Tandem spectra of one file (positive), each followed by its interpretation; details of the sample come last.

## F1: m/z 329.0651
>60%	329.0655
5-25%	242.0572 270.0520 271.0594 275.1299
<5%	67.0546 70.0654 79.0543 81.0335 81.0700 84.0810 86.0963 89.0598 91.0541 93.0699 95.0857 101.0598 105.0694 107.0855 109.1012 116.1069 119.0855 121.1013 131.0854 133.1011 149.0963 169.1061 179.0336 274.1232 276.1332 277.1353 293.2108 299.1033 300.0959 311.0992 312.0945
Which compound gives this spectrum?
Ion formula probably C17H13O7+. Retention 250 s.
Annotated peaks: 81.0335: C5H5O+; 91.0541: C7H7+; 179.0336: C9H7O4+; 242.0572: C14H10O4+•; 270.0520: C15H10O5+•; 271.0594: C15H11O5+ (C2H2O2 lost); 329.0655: C17H13O7+ (precursor)
Structure candidates for C17H12O7 [M+H]+, most likely first: 2-[4-(5,7-dihydroxy-4-oxochromen-3-yl)phenoxy]acetic acid, O=C(O)COc1ccc(-c2coc3cc(O)cc(O)c3c2=O)cc1, p=0.15; 2-[4-(5,7-dihydroxy-4-oxochromen-2-yl)phenoxy]acetic acid, O=C(O)COc1ccc(-c2cc(=O)c3c(O)cc(O)cc3o2)cc1, p=0.15; O=C(O)COc1cc(O)c2c(=O)cc(-c3ccc(O)cc3)oc2c1, p=0.09; O=C(O)COc1cc(O)c2c(=O)c(-c3ccc(O)cc3)coc2c1, p=0.04; 2-(5,7-dihydroxy-4-oxo-2-phenylchromen-6-yl)oxyacetic acid, O=C(O)COc1c(O)cc2oc(-c3ccccc3)cc(=O)c2c1O, p=0.04; something else, p=0.53

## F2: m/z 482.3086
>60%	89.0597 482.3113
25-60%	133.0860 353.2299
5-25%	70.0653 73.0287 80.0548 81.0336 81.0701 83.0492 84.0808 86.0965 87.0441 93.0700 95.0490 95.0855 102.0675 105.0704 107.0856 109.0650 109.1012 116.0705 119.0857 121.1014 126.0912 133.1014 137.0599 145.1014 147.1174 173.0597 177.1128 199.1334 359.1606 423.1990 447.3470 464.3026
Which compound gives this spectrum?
Ion formula probably C26H44NO7+. This scan alone may not settle the call. Retention 250 s.
Annotated peaks: 70.0653: C4H8N+; 73.0287: C3H5O2+; 81.0336: C5H5O+; 81.0701: C6H9+; 83.0492: C5H7O+; 84.0808: C5H10N+; 86.0965: C5H12N+; 87.0441: C4H7O2+; 93.0700: C7H9+; 95.0490: C6H7O+; 95.0855: C7H11+; 105.0704: C8H9+; 107.0856: C8H11+; 109.0650: C7H9O+; 109.1012: C8H13+; 116.0705: C5H10NO2+; 119.0857: C9H11+; 126.0912: C7H12NO+; 133.1014: C10H13+; 137.0599: C8H9O2+; 145.1014: C11H13+; 147.1174: C11H15+; 173.0597: C11H9O2+; 199.1334: C11H19O3+; 464.3026: C26H42NO6+ (H2O lost); 482.3113: C26H44NO7+ (precursor)

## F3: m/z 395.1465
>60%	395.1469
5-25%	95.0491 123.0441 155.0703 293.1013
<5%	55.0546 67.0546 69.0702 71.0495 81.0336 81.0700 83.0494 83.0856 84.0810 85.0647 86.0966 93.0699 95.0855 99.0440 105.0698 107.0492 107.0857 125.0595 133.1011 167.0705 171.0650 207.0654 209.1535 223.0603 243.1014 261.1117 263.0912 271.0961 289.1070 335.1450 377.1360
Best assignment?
Formula candidates: C23H23O6+, score 0.59; C21H24NaO6+, score 0.25; C18H23N2O8+, score 0.14. Assuming C23H23O6+: fragment formulas: 293.1013 C15H17O6+, 289.1070 C16H17O5+, 271.0961 C16H15O4+, 263.0912 C14H15O5+, 261.1117 C15H17O4+, 243.1014 C15H15O3+, 223.0603 C11H11O5+, 207.0654 C11H11O4+, 171.0650 C8H11O4+, 167.0705 C9H11O3+, 155.0703 C8H11O3+, 133.1011 C10H13+, 125.0595 C7H9O2+, 123.0441 C7H7O2+, 107.0857 C8H11+, 107.0492 C7H7O+, 105.0698 C8H9+, 99.0440 C5H7O2+, 95.0855 C7H11+, 95.0491 C6H7O+, 93.0699 C7H9+, 85.0647 C5H9O+, 83.0856 C6H11+, 83.0494 C5H7O+, 81.0700 C6H9+, 81.0336 C5H5O+, 71.0495 C4H7O+, 69.0702 C5H9+, 67.0546 C5H7+, 55.0546 C4H7+. Retention 259 s.

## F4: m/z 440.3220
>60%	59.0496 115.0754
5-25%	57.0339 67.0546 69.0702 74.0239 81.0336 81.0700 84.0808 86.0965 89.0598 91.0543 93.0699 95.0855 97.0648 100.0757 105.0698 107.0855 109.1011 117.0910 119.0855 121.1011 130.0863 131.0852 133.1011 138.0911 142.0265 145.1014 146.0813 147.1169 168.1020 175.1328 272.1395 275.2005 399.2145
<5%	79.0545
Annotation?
C21H46NO8+; most likely C21H42O8 as [M+NH4]+. No structure assigned. Class: Organooxygen compounds. This scan alone may not settle the call. Retention 259 s.
Annotated peaks: 57.0339: C3H5O+; 59.0496: C3H7O+; 67.0546: C5H7+; 69.0702: C5H9+; 79.0545: C6H7+; 81.0336: C5H5O+; 81.0700: C6H9+; 89.0598: C4H9O2+; 91.0543: C7H7+; 93.0699: C7H9+; 95.0855: C7H11+; 97.0648: C6H9O+; 105.0698: C8H9+; 107.0855: C8H11+; 109.1011: C8H13+; 115.0754: C6H11O2+; 117.0910: C6H13O2+; 119.0855: C9H11+; 131.0852: C10H11+; 133.1011: C10H13+; 145.1014: C11H13+; 147.1169: C11H15+; 168.1020: C9H14NO2+; 175.1328: C9H19O3+

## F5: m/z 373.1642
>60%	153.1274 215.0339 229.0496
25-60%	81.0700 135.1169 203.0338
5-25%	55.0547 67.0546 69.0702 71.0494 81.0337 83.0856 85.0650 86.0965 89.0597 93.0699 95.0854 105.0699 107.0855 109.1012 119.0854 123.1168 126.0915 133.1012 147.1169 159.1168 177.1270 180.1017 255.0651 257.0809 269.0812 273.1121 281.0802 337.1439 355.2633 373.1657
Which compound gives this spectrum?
Small ions: 159.1168 C12H15+, 153.1274 C10H17O+, 147.1169 C11H15+, 135.1169 C10H15+, 133.1012 C10H13+, 126.0915 C7H12NO+, 123.1168 C9H15+, 119.0854 C9H11+, 109.1012 C8H13+, 107.0855 C8H11+, 105.0699 C8H9+, 95.0854 C7H11+, 93.0699 C7H9+, 89.0597 C4H9O2+, 86.0965 C5H12N+, 85.0650 C5H9O+, 83.0856 C6H11+, 81.0700 C6H9+, 81.0337 C5H5O+, 71.0494 C4H7O+, 69.0702 C5H9+, 67.0546 C5H7+, 55.0547 C4H7+. Retention 255 s.

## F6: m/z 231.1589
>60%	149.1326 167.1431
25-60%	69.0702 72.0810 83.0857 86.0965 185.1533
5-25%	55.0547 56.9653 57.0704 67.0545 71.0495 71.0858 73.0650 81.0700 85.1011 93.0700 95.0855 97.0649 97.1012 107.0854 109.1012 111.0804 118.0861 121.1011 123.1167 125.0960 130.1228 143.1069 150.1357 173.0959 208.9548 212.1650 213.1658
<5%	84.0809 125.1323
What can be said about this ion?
Mass differences fit CH2O2 to 185.1533, CH2O2 + H2O to 167.1431. Small ions: 143.1069 C8H15O2+, 123.1167 C9H15+, 109.1012 C8H13+, 97.1012 C7H13+, 97.0649 C6H9O+, 95.0855 C7H11+, 86.0965 C5H12N+, 85.1011 C6H13+, 83.0857 C6H11+, 81.0700 C6H9+, 73.0650 C4H9O+, 72.0810 C4H10N+, 71.0858 C5H11+, 71.0495 C4H7O+, 69.0702 C5H9+, 67.0545 C5H7+, 57.0704 C4H9+, 55.0547 C4H7+. Commonly read as 86.0965 (leucine or isoleucine immonium), though other structures fit. Retention 265 s.

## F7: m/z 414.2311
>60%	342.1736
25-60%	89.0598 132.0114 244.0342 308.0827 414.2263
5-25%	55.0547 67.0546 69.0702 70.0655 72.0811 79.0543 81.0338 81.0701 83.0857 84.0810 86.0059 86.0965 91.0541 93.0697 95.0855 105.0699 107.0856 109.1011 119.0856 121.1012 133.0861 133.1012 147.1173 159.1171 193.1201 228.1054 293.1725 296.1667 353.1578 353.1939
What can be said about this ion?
Small ions: 159.1171 C12H15+, 147.1173 C11H15+, 133.1012 C10H13+, 133.0861 C6H13O3+, 119.0856 C9H11+, 109.1011 C8H13+, 107.0856 C8H11+, 105.0699 C8H9+, 95.0855 C7H11+, 93.0697 C7H9+, 91.0541 C7H7+, 89.0598 C4H9O2+, 86.0965 C5H12N+, 84.0810 C5H10N+, 83.0857 C6H11+, 81.0701 C6H9+, 81.0338 C5H5O+, 79.0543 C6H7+, 72.0811 C4H10N+, 70.0655 C4H8N+, 69.0702 C5H9+, 67.0546 C5H7+, 55.0547 C4H7+. Commonly read as 89.0598 (polyethylene glycol unit), 86.0965 (leucine or isoleucine immonium), though other structures fit. Retention 260 s.

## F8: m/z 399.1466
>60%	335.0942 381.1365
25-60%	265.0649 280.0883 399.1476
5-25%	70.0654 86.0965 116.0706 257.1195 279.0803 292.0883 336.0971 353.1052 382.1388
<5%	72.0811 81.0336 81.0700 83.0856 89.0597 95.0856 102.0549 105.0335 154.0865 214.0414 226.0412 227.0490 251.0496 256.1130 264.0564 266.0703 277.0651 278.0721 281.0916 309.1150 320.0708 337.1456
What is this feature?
Tentatively CCOC(=O)N1CCC(=C2c3ccc(Cl)cc3C(O)Cc3cccnc32)CC1 or a related isomer (C22H23ClN2O3, [M+H]+). Class: Benzazepines. Retention 252 s.
Annotated peaks: 70.0654: C4H8N+; 86.0965: C5H12N+; 116.0706: C5H10NO2+; 265.0649: C17H12ClN+•; 280.0883: C18H15ClN+; 292.0883: C19H15ClN+; 335.0942: C20H16ClN2O+ (C2H8O2 lost); 353.1052: C20H18ClN2O2+ (C2H6O lost); 381.1365: C22H22ClN2O2+ (H2O lost); 399.1476: C22H24ClN2O3+ (precursor)
Structure candidates for C22H23ClN2O3 [M+H]+, most likely first: CCOC(=O)N1CCC(=C2c3ccc(Cl)cc3C(O)Cc3cccnc32)CC1, p=0.21; CCOC(=O)N1CCC(=C2c3ccc(Cl)cc3CC(O)c3cccnc32)CC1, p=0.08; something else, p=0.71

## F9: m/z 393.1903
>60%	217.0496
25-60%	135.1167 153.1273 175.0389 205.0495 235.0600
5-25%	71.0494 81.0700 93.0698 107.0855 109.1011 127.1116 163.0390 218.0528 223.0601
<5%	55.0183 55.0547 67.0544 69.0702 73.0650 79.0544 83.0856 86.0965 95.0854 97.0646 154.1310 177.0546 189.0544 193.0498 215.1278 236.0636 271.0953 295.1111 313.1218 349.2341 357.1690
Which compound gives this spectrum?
C21H29O7+; most likely C21H28O7 as [M+H]+. No structure assigned. Retention 254 s.
Annotated peaks: 71.0494: C4H7O+; 81.0700: C6H9+; 93.0698: C7H9+; 107.0855: C8H11+; 109.1011: C8H13+; 127.1116: C8H15O+; 135.1167: C10H15+; 153.1273: C10H17O+; 163.0390: C9H7O3+; 175.0389: C10H7O3+; 205.0495: C11H9O4+; 217.0496: C12H9O4+; 223.0601: C11H11O5+; 235.0600: C12H11O5+
Structure candidates for C21H28O7 [M+H]+, most likely first: CC(=CCOc1c(CCC(=O)O)c(O)cc2occc12)CCC(O)C(C)(C)O, p=0.06; Cochlearol P, CC12CCC(O)C(C)(C)C1CCC(CC(=O)c1cc(O)ccc1O)(C(=O)O)O2, p=0.04; something else, p=0.90

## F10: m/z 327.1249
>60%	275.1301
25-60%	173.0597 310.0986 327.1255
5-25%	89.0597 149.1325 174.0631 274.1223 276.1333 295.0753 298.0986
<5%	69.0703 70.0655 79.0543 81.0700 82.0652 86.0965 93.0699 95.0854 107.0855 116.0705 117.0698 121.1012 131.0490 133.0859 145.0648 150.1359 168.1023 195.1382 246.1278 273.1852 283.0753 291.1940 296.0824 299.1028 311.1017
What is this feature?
C19H20ClN2O+; most likely C19H19ClN2O as [M+H]+. No structure assigned. Retention 252 s.

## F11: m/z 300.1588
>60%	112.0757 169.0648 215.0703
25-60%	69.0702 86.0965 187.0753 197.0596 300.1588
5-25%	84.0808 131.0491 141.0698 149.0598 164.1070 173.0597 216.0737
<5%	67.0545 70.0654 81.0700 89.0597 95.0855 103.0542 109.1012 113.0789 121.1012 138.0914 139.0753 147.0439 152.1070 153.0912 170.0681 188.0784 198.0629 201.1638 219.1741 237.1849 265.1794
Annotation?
[M+H]+ of C18H21NO3; best candidate, uncertain: O=C(C=CC=CC=Cc1ccc(O)c(O)c1)N1CCCCC1. Retention 273 s.
Annotated peaks: 69.0702: C5H9+; 84.0808: C5H10N+; 86.0965: C5H12N+; 112.0757: C6H10NO+; 131.0491: C9H7O+; 141.0698: C11H9+; 149.0598: C9H9O2+; 164.1070: C10H14NO+; 169.0648: C12H9O+; 173.0597: C11H9O2+; 187.0753: C12H11O2+; 197.0596: C13H9O2+; 215.0703: C13H11O3+ (C5H11N lost); 300.1588: C18H22NO3+ (precursor)
Structure candidates for C18H21NO3 [M+H]+, most likely first: O=C(C=CC=CC=Cc1ccc(O)c(O)c1)N1CCCCC1, p=0.56; something else, p=0.44

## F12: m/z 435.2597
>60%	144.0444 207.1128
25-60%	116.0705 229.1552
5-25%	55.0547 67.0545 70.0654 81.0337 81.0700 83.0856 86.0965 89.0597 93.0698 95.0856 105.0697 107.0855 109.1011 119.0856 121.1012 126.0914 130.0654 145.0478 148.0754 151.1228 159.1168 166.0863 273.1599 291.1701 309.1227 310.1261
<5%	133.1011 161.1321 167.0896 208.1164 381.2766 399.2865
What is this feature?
Ion formula probably C22H35N4O5+. Retention 255 s.
Annotated peaks: 55.0547: C4H7+; 67.0545: C5H7+; 70.0654: C4H8N+; 81.0337: C5H5O+; 81.0700: C6H9+; 83.0856: C6H11+; 86.0965: C5H12N+; 93.0698: C7H9+; 95.0856: C7H11+; 105.0697: C8H9+; 107.0855: C8H11+; 109.1011: C8H13+; 116.0705: C5H10NO2+; 119.0856: C9H11+; 126.0914: C7H12NO+; 130.0654: C9H8N+; 133.1011: C10H13+; 144.0444: C9H6NO+; 148.0754: C9H10NO+; 151.1228: C9H15N2+; 159.1168: C12H15+; 161.1321: C12H17+; 166.0863: C9H12NO2+; 207.1128: C11H15N2O2+; 229.1552: C11H21N2O3+; 273.1599: C16H21N2O2+; 291.1701: C16H23N2O3+

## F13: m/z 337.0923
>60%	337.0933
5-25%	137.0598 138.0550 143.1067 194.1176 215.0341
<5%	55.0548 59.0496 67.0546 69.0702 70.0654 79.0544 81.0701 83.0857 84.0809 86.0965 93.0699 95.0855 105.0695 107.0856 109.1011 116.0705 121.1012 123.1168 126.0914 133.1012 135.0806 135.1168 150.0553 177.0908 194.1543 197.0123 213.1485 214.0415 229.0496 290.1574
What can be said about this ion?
Small ions: 135.1168 C10H15+, 135.0806 C9H11O+, 133.1012 C10H13+, 126.0914 C7H12NO+, 123.1168 C9H15+, 116.0705 C5H10NO2+, 109.1011 C8H13+, 107.0856 C8H11+, 105.0695 C8H9+, 95.0855 C7H11+, 93.0699 C7H9+, 86.0965 C5H12N+, 84.0809 C5H10N+, 83.0857 C6H11+, 81.0701 C6H9+, 79.0544 C6H7+, 70.0654 C4H8N+, 69.0702 C5H9+, 67.0546 C5H7+, 59.0496 C3H7O+, 55.0548 C4H7+. Commonly read as 70.0654 (proline immonium), though other structures fit. Retention 258 s.

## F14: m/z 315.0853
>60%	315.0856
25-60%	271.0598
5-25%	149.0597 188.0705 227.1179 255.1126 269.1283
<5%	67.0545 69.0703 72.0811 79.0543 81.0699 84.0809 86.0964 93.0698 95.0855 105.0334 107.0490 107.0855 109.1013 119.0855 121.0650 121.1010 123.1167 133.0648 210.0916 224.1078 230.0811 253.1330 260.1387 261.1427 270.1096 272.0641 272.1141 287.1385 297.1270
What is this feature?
Small ions: 119.0855 C9H11+, 109.1013 C8H13+, 107.0855 C8H11+, 95.0855 C7H11+, 93.0698 C7H9+, 86.0964 C5H12N+, 84.0809 C5H10N+, 81.0699 C6H9+, 72.0811 C4H10N+, 69.0703 C5H9+, 67.0545 C5H7+. Commonly read as 86.0964 (leucine or isoleucine immonium), though other structures fit. Retention 252 s.

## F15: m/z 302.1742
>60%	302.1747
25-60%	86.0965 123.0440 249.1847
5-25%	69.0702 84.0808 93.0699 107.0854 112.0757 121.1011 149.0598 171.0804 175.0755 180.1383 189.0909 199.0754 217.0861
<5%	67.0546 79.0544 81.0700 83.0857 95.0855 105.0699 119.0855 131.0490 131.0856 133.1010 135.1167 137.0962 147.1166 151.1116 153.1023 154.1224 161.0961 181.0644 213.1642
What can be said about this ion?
C18H24NO3+; most likely C18H23NO3 as [M+H]+. No structure assigned. Retention 267 s.
Annotated peaks: 67.0546: C5H7+; 69.0702: C5H9+; 79.0544: C6H7+; 81.0700: C6H9+; 83.0857: C6H11+; 84.0808: C5H10N+; 86.0965: C5H12N+; 93.0699: C7H9+; 95.0855: C7H11+; 105.0699: C8H9+; 107.0854: C8H11+; 112.0757: C6H10NO+; 119.0855: C9H11+; 123.0440: C7H7O2+; 131.0490: C9H7O+; 131.0856: C10H11+; 133.1010: C10H13+; 135.1167: C10H15+; 137.0962: C9H13O+; 147.1166: C11H15+; 149.0598: C9H9O2+; 151.1116: C10H15O+; 154.1224: C9H16NO+; 161.0961: C11H13O+; 171.0804: C12H11O+; 175.0755: C11H11O2+; 180.1383: C11H18NO+; 189.0909: C12H13O2+; 199.0754: C13H11O2+; 213.1642: C16H21+ (C2H3NO3 lost); 217.0861: C13H13O3+ (C5H11N lost); 302.1747: C18H24NO3+ (precursor)
Structure candidates for C18H23NO3 [M+H]+, most likely first: O=C(C=CC=CCCc1ccc(O)c(O)c1)N1CCCCC1 (in silico), p=0.19; something else, p=0.81

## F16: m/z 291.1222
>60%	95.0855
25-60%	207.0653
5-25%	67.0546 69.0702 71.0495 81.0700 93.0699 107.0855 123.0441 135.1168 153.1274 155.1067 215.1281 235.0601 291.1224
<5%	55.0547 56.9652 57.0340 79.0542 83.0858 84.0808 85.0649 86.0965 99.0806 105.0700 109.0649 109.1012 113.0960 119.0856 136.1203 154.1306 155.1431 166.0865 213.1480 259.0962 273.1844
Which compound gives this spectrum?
Ion formula probably C16H19O5+. Retention 266 s.
Annotated peaks: 67.0546: C5H7+; 69.0702: C5H9+; 71.0495: C4H7O+; 81.0700: C6H9+; 93.0699: C7H9+; 95.0855: C7H11+; 107.0855: C8H11+; 109.1012: C8H13+; 123.0441: C7H7O2+; 135.1168: C10H15+; 155.1067: C9H15O2+; 207.0653: C11H11O4+ (C5H8O lost); 235.0601: C12H11O5+ (C4H8 lost); 291.1224: C16H19O5+ (precursor)

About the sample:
Organism or sample type: Homo sapiens
Acquired on: Q Exactive
Study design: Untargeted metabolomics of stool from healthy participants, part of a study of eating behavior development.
Method: C18 RP-UHPLC, Q Exactive, positive mode
Extract: ethanol-water (9:1)
Clinical group: healthy
Material: stool
Project: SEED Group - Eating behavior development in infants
